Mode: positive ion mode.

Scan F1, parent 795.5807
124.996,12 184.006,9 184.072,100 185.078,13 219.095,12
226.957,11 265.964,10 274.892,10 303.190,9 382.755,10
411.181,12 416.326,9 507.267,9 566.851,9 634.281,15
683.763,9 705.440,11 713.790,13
Tentative composition C45H81NO8P+. tR 479 s.

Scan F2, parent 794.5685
124.996,18 158.971,12 184.073,100(C5H15NO4P+) 185.080,21(C9H13O4+) 226.948,14
228.953,15 249.134,15 319.915,14 320.899,23 348.008,12
365.140,14 389.287,15 453.152,12 465.375,12 588.551,12
607.497,17 775.506,12 777.547,14(C45H78O8P+ (NH3 lost))
Tentative composition C45H81NO8P+. tR 482 s.

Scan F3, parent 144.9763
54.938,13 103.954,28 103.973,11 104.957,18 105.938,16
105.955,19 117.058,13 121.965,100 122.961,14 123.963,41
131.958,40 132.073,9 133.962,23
Likely inorganic or metal-containing ion. tR 620 s.

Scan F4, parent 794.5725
124.998,10(C2H6O4P+) 184.074,100 185.072,9 226.954,10 259.092,9(C8H20O7P+)
263.073,10 265.963,11 274.077,10 276.103,12(C18H14NO2+) 367.322,9(C23H43O3+)
381.294,18 403.264,9 452.195,9 473.897,12 579.068,13
748.430,10 783.552,9 792.595,9
Likely formula C45H80NO8P ([M+H]+, ion C45H81NO8P+). tR 512 s.

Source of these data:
Species: Acropora yongei
Mass spectrometer: maXis
Sample metadata: extract: 70% methanol; method: C18 UPLC, positive ESI, maXis Q-TOF; material: coral tissue extract
Dataset: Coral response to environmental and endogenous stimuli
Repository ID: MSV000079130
